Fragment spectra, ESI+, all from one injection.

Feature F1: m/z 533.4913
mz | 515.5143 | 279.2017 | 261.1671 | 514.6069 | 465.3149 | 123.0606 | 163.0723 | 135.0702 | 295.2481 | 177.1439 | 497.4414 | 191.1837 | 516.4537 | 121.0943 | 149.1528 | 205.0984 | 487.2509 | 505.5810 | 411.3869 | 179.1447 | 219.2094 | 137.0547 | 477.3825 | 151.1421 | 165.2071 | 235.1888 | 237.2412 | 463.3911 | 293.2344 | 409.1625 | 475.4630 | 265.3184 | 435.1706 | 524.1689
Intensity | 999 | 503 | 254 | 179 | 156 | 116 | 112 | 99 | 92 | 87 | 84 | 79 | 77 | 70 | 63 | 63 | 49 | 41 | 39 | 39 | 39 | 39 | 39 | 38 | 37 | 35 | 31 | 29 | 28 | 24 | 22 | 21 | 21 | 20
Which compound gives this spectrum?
Best ion formula, uncertain: C35H65O3+. This scan alone may not settle the call. Much of the strong signal is not assigned to this ion. Elutes at 1134 s.

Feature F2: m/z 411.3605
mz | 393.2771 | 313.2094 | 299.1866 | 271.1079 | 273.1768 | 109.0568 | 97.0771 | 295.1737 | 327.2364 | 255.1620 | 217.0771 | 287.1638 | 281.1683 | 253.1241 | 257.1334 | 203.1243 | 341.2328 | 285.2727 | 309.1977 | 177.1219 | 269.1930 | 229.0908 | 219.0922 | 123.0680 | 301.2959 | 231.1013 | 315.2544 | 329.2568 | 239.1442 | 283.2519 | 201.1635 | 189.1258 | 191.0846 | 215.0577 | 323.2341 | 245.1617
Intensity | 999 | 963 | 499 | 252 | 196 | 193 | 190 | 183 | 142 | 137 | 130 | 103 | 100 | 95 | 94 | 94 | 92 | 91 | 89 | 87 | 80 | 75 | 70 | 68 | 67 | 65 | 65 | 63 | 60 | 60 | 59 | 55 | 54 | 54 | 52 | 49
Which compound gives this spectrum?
The ion is C29H47O+. This scan alone may not settle the call. Much of the strong signal is not assigned to this ion. Elutes at 1124 s.

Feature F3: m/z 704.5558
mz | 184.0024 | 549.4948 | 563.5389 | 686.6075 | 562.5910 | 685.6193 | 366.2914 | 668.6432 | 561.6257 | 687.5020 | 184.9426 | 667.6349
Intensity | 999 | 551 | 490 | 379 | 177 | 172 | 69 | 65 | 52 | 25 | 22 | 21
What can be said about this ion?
The ion is C39H79NO7P+. Elutes at 1136 s.

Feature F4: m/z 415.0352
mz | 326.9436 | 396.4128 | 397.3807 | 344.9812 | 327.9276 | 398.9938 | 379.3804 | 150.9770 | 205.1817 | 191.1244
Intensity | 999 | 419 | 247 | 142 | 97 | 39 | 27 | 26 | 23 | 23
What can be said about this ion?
Likely inorganic or metal-containing ion. This scan alone may not settle the call. Elutes at 1144 s.

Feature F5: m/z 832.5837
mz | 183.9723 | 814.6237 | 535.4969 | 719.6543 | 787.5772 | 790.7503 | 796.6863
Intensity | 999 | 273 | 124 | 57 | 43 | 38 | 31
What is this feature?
Best ion formula, uncertain: C48H83NO8P+. This scan alone may not settle the call. Much of the strong signal is not assigned to this ion. Elutes at 1113 s.

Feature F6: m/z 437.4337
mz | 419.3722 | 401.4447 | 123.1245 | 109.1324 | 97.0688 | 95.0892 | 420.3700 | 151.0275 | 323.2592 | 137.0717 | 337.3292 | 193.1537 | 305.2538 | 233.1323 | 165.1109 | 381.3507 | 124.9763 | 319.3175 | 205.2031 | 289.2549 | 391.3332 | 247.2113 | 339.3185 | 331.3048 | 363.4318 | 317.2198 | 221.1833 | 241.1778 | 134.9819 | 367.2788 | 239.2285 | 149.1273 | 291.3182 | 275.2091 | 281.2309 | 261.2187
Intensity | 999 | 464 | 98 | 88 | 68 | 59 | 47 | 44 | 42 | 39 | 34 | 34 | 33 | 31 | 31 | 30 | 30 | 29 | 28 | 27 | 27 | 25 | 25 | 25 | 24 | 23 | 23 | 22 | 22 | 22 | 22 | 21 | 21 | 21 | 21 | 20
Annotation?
The ion is C29H57O2+. This scan alone may not settle the call. Elutes at 1126 s.

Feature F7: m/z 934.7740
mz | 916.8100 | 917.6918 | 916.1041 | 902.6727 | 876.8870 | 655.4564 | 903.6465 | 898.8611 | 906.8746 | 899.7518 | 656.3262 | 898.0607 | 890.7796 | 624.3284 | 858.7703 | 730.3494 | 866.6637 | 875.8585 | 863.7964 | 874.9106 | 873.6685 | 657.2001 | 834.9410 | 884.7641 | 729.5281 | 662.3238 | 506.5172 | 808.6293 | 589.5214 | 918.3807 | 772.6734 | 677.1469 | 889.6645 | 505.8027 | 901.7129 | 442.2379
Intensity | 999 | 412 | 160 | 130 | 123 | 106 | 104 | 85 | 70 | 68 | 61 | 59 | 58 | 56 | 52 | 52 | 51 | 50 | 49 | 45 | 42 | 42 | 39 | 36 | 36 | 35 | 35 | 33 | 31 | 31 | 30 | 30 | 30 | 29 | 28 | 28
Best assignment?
Best ion formula, uncertain: C60H102NO6+. The selected precursor is its M+2 isotope peak. Elutes at 1127 s.

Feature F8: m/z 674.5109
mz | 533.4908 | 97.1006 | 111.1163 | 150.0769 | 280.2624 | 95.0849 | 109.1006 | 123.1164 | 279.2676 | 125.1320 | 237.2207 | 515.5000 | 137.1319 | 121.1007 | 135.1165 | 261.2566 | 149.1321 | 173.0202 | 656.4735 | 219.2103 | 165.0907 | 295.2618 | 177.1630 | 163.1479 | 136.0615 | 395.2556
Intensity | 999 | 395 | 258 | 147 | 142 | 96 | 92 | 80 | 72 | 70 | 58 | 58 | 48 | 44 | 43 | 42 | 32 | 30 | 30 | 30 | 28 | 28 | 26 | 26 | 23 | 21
ion | C35H65O3+ | C7H13+ | C8H15+ | - | C18H34NO+ | C7H11+ | C8H13+ | C9H15+ | C19H35O+ | C9H17+ | C16H29O+ | C32H67O4+ | C10H17+ | C9H13+ | C10H15+ | C19H33+ | - | - | - | - | - | - | - | - | - | -
Best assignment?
C37H73NO7P+; most likely C37H72NO7P as [M+H]+. No structure assigned. Elutes at 1131 s.

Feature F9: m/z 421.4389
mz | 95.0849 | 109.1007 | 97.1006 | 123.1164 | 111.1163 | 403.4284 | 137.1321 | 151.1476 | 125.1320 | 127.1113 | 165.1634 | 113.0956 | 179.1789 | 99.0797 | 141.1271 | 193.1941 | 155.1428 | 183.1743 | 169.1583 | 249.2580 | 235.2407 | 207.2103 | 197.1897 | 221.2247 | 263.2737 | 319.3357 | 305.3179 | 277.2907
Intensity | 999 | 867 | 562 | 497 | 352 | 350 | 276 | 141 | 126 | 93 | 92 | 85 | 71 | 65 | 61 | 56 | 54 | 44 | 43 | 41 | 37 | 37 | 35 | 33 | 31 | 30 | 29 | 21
ion | C7H11+ | C8H13+ | C7H13+ | C9H15+ | C8H15+ | C29H55+ (loss of H2O) | C10H17+ | C11H19+ | C9H17+ | C8H15O+ | C12H21+ | C7H13O+ | C13H23+ | C6H11O+ | C9H17O+ | C14H25+ | C10H19O+ | C12H23O+ | C11H21O+ | C18H33+ | - | - | - | - | - | - | - | -
Identity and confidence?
C29H57O+; most likely C29H56O as [M+H]+. No structure assigned. Elutes at 1127 s.
Ranked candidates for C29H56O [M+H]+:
nonacos-10-en-2-one, CCCCCCCCCCCCCCCCCCC=CCCCCCCCC(C)=O 0.18
not listed 0.82

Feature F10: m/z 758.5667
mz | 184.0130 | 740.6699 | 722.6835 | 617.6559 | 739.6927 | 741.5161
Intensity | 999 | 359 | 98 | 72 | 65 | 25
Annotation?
Best ion formula, uncertain: C42H81NO8P+. This scan alone may not settle the call. Elutes at 1130 s.

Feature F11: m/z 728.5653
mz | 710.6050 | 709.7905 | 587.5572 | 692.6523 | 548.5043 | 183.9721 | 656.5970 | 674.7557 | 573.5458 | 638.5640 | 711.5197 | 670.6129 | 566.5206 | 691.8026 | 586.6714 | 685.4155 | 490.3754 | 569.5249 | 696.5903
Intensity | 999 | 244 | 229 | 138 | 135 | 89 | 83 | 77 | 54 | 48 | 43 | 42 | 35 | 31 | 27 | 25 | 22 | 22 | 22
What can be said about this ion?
Best ion formula, uncertain: C41H78NO9+. Much of the strong signal is not assigned to this ion. Elutes at 1121 s.

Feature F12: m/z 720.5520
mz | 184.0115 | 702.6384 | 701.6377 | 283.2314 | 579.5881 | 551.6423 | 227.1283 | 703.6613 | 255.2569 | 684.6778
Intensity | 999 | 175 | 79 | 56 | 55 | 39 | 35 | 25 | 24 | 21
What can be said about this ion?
Best ion formula, uncertain: C39H79NO8P+. This scan alone may not settle the call. Elutes at 1140 s.

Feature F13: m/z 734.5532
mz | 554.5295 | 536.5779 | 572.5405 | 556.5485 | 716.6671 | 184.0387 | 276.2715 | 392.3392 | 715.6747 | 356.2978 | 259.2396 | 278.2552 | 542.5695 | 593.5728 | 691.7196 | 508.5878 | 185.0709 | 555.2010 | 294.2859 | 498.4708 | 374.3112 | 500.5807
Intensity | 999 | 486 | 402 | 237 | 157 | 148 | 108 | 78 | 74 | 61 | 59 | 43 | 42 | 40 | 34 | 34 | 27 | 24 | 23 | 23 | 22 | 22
ion | C38H68NO+ | - | C38H70NO2+ | - | - | C11H6NO2+ | - | - | - | - | - | - | - | - | - | - | - | - | - | - | - | -
What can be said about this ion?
A weak lead: HexCer 37:5;O2, C43H75NO8, [M+H]+. This scan alone may not settle the call. Elutes at 1128 s.

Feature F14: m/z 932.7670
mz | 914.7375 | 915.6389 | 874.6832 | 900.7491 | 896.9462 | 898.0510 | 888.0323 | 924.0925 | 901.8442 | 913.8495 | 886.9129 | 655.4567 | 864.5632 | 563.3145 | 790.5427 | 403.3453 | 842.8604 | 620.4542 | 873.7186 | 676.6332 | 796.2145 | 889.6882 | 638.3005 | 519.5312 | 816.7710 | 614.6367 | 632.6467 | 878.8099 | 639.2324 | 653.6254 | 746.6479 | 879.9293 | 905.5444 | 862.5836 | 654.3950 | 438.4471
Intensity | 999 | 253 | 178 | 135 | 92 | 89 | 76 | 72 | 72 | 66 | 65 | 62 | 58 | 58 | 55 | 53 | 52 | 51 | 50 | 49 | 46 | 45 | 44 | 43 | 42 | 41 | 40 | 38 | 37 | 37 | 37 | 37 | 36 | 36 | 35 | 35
ion | C60H98O6+• | - | - | - | - | - | - | - | - | - | - | - | - | - | - | - | - | - | - | - | - | - | - | - | - | - | - | - | - | - | - | - | - | - | - | -
What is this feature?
Best ion formula, uncertain: C60H102NO6+. Elutes at 1122 s.

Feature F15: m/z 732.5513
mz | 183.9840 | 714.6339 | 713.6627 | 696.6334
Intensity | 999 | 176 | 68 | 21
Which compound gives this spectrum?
Best ion formula, uncertain: C40H79NO8P+. This scan alone may not settle the call. Much of the strong signal is not assigned to this ion. Elutes at 1114 s.

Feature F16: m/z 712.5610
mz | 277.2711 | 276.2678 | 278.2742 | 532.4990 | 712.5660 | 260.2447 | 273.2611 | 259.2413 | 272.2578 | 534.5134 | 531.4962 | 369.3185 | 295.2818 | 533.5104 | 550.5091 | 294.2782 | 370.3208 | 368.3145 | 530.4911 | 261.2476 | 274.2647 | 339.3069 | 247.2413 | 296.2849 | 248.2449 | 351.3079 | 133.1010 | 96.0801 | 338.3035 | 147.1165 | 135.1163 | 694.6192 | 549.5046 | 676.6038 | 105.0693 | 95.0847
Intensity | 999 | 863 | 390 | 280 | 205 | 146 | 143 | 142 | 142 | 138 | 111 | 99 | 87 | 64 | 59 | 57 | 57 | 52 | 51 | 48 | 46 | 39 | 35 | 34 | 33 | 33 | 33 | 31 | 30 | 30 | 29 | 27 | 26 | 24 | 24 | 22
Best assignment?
The ion is C41H76NO8+. The selected precursor is its M+2 isotope peak. Elutes at 1115 s.

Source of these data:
Source given for the study: soil microbial community
MS platform: LTQ Orbitrap Velos Pro
Preparation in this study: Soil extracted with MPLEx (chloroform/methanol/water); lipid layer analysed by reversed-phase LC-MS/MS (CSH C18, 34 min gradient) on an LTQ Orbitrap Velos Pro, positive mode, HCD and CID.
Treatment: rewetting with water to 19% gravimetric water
Material: arid grassland soil
Time: 30 min after wet-up
Method: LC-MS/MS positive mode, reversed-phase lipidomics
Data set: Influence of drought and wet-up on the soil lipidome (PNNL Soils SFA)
Keywords: soil lipidomics, drought, wet-up
